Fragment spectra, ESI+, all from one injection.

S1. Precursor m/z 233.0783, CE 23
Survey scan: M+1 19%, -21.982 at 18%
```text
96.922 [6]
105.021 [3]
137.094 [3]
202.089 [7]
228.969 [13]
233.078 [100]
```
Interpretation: Tentative composition C11H14NaO4+. RT 100 s.

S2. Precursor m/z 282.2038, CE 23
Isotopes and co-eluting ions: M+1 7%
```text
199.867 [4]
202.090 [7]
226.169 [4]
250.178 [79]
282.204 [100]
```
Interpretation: Losses from the precursor: CH4O to 250.178. Tentative composition C14H29NNaO3+. Estimated probability 0.83. RT 103 s.

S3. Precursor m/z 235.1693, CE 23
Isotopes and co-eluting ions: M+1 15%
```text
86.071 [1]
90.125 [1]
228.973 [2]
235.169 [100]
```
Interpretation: The ion is C15H23O2+. A better scan would help confirm this. RT 100 s.

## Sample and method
Species: Homo sapiens
Mass spectrometer: Thermo Orbitrap Exploris 240
Sample metadata: time: 72 hours post infection; material: cultured fibroblast cells; strain: HFF-hTERT fibroblasts; treatment: mock infection; infection status: Uninfected
Data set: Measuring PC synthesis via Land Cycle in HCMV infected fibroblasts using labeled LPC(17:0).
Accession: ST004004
